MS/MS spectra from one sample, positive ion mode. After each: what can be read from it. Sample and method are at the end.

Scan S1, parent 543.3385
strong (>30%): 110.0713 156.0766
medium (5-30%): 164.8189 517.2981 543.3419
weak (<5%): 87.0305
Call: Fragments with one fitting formula: 156.0766 C6H10N3O2+, 110.0713 C5H8N3+. Retention time: 238 s.

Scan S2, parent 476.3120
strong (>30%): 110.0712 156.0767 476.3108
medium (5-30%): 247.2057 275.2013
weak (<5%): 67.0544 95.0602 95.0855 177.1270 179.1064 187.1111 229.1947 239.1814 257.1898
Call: Formula candidates: C26H42N3O5+ (score 0.19, explains 95%). Fragments with one fitting formula: 156.0767 C6H10N3O2+, 110.0712 C5H8N3+. Retention time: 269 s.

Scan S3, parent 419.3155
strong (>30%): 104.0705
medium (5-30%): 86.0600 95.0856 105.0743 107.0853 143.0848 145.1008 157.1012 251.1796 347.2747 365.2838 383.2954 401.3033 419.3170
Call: Best ion formula, uncertain: C26H43O4+. Some main peaks are unassigned, so the spectrum may be mixed. Retention time: 270 s.

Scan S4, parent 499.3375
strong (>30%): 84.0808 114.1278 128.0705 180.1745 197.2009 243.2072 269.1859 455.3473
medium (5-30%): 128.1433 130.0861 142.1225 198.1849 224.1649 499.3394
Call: Best ion formula, uncertain: C26H47N2O7+. Retention time: 307 s.
Annotated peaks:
- 84.0808: C5H10N+
- 114.1278: C7H16N+
- 128.0705: C6H10NO2+
- 128.1433: C8H18N+
- 130.0861: C6H12NO2+
- 142.1225: C8H16NO+
- 180.1745: C12H22N+
- 197.2009: C12H25N2+
- 198.1849: C12H24NO+
- 224.1649: C13H22NO2+
- 243.2072: C13H27N2O2+
- 269.1859: C14H25N2O3+
- 455.3473: C25H47N2O5+
- 499.3394: precursor

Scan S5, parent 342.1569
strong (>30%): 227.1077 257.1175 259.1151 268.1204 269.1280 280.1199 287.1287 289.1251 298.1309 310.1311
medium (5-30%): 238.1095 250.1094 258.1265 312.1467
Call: Neutral losses: CH2O to 312.1467, CH4O to 310.1311. Retention time: 340 s.

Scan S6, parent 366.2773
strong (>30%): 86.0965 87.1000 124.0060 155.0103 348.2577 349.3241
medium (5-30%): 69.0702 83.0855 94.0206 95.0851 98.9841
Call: Fragments with one fitting formula: 95.0851 C7H11+, 86.0965 C5H12N+, 83.0855 C6H11+, 69.0702 C5H9+. Retention time: 370 s.

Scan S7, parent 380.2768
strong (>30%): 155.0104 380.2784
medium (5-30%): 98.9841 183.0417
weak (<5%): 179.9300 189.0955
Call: Composition C20H39NNaO4+; not identified further. Another ion of the same compound would help confirm this. Retention time: 380 s.

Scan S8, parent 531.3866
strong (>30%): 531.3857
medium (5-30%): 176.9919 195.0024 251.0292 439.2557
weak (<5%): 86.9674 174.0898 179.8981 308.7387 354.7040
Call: Composition C27H56NaO8+; not identified further. Another ion of the same compound would help confirm this. Retention time: 434 s.

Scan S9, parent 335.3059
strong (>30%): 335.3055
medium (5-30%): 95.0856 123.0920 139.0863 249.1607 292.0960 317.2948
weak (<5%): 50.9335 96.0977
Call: Best ion formula, uncertain: C21H39N2O+. Retention time: 523 s.
Annotated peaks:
- 95.0856: C7H11+
- 123.0920: C7H11N2+
- 139.0863: C7H11N2O+
- 317.2948: C21H37N2+
- 335.3055: precursor

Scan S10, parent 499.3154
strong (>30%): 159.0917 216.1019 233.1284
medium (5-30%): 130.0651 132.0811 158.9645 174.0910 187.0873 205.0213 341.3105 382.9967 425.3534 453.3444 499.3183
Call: Fragments with one fitting formula: 159.0917 C10H11N2+, 132.0811 C9H10N+, 130.0651 C9H8N+. Retention time: 549 s.

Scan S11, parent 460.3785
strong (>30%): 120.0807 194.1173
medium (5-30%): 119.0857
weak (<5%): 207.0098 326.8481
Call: [M+H]+ of C29H49NO3; a weak lead is Phe-C20:0, CCCCCCCCCCCCCCCCCCCC(=O)NC(Cc1ccccc1)C(=O)O or something close to it. Likely class: Carboxylic acids and derivatives. Retention time: 564 s.
Annotated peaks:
- 119.0857: C9H11+
- 120.0807: C8H10N+
- 194.1173: C11H16NO2+
Ranked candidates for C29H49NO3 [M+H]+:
- Phe-C20:0, CCCCCCCCCCCCCCCCCCCC(=O)NC(Cc1ccccc1)C(=O)O, p=0.24
- ethyl (2S)-2-(octadecanoylamino)-3-phenylpropanoate, CCCCCCCCCCCCCCCCCC(=O)NC(Cc1ccccc1)C(=O)OCC, p=0.18
- CCOC(=O)C(Cc1ccccc1)NC(=O)C(CCC(C)CC(C)(C)C)C(C)CC(C)(C)C, p=0.05
- none of these, p=0.53

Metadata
Source given for the study: environmental samples
Acquired on: Q Exactive
Preparation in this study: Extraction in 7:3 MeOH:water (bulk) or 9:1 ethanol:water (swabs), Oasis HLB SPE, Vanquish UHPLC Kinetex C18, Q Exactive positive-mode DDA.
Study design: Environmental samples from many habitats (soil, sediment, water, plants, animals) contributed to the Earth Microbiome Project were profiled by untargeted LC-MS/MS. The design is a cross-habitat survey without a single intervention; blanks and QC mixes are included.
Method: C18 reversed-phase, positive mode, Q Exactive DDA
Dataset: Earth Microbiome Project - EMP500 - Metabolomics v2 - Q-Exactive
